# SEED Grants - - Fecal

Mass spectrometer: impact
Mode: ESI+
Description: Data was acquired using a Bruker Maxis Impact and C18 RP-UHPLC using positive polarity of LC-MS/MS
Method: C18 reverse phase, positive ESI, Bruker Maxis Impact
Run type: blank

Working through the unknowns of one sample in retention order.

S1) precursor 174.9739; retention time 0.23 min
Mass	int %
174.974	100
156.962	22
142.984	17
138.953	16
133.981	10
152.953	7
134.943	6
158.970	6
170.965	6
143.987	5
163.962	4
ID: Likely inorganic or metal-containing ion. Estimated probability 0.80.

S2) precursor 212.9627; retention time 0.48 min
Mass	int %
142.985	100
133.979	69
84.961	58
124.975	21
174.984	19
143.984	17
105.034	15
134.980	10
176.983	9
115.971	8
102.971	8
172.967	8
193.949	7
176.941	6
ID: Likely inorganic or metal-containing ion. Estimated probability 0.80.

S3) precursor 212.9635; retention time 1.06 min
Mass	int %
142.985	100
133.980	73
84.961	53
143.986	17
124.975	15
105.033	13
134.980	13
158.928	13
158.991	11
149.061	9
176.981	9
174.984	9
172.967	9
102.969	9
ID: Likely inorganic or metal-containing ion. Estimated probability 0.80.

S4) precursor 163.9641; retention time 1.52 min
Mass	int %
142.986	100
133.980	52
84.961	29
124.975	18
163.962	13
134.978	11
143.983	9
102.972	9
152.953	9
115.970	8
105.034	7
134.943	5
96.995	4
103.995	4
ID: Likely inorganic or metal-containing ion. Estimated probability 0.80.

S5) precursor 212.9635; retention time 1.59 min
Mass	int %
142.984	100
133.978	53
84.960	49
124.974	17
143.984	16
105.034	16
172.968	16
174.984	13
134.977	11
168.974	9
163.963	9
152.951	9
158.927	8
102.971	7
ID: Likely inorganic or metal-containing ion. Estimated probability 0.80.

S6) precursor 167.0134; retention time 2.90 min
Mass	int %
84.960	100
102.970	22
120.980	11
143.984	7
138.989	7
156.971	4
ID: Likely inorganic or metal-containing ion. Estimated probability 0.80.

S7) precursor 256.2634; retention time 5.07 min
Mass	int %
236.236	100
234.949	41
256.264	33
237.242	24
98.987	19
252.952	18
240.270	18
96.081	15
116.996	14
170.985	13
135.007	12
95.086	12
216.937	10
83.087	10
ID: Unassigned.

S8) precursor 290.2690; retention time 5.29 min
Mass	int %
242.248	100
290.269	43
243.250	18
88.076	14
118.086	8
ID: Likely formula C16H35NO3 ([M+H]+, ion C16H36NO3+). Estimated probability 0.81.
Assigned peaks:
290.269 C16H36NO3+ (precursor)
242.248 C15H32NO+ loss of CH4O2
118.086 C5H12NO2+
88.076 C4H10NO+
Structure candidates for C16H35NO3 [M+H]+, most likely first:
N,N-bis(2-hydroxyethyl)dodecan-1-amine oxide, CCCCCCCCCCCC[N+]([O-])(CCO)CCO: 0.46
something else: 0.54

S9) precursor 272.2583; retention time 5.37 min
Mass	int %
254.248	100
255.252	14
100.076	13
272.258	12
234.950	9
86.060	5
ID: Likely formula C16H33NO2 ([M+H]+, ion C16H34NO2+). Estimated probability 0.79.
Assigned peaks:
272.258 C16H34NO2+ (precursor)
254.248 C16H32NO+ loss of H2O
100.076 C5H10NO+
86.060 C4H8NO+
Structure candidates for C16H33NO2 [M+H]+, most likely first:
CCCCCCCCCCCCN1CCOC(O)C1 (in silico): 0.11
something else: 0.89

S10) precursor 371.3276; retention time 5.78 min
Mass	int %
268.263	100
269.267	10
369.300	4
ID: Best ion formula, uncertain: C21H43N2O3+. Estimated probability 0.77.
Assigned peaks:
268.263 C17H34NO+

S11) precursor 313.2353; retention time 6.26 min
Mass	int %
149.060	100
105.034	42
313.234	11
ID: Best ion formula, uncertain: C18H33O4+. This scan alone may not settle the call. Estimated probability 0.89.
Assigned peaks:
313.234 C18H33O4+ (precursor)
149.060 C9H9O2+
105.034 C7H5O+

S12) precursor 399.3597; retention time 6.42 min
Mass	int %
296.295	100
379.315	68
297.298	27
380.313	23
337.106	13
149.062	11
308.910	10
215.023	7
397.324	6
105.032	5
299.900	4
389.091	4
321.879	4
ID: Likely pendecamaine, CCCCCCCCCCCCCCCC(=O)NCCC[N+](C)(C)CC(=O)[O-] or a close isomer (C23H46N2O3, [M+H]+).

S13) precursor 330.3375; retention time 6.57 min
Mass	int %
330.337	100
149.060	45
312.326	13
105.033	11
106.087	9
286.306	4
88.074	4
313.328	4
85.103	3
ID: The ion is C20H44NO2+.

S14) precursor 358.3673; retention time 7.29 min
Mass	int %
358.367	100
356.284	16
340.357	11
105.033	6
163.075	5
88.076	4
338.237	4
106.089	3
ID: The ion is C22H48NO2+.

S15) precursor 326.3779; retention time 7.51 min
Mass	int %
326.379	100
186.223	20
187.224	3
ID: [M]+ of C22H48N: Didecyl-dimethylammonium, CCCCCCCCCC[N+](C)(C)CCCCCCCCCC, or an isomer much like it. Estimated probability 0.96.
Assigned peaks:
326.379 C22H48N+ (precursor)
186.223 C12H28N+
Structure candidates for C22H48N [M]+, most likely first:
Didecyl-dimethylammonium, CCCCCCCCCC[N+](C)(C)CCCCCCCCCC: 0.96
something else: 0.04

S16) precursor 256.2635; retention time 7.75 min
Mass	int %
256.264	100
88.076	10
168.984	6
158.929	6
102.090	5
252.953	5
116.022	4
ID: Likely formula C16H33NO ([M+H]+, ion C16H34NO+).

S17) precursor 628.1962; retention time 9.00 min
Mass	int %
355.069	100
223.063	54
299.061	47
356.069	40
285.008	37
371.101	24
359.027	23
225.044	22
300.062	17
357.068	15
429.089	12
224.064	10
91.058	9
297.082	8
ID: Likely siloxane background ion. Estimated probability 0.95.

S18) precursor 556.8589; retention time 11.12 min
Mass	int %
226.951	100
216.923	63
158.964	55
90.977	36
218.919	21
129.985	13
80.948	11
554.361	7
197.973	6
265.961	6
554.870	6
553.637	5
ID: Likely inorganic or metal-containing ion. Estimated probability 0.80.

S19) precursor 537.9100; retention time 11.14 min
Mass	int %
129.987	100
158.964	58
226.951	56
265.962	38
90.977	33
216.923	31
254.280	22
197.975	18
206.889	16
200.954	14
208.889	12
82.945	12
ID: Likely inorganic or metal-containing ion. Estimated probability 0.80.

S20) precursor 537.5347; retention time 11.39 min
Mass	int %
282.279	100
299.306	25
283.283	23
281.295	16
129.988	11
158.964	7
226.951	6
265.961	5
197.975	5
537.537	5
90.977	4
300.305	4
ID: Tentative formulas, best first: C34H69N2O2+ 0.32.

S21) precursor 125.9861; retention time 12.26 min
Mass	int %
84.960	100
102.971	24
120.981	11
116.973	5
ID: Probably not a sample metabolite as such: calcium adduct ion, CaC3H4NO2+. Estimated probability 0.65.
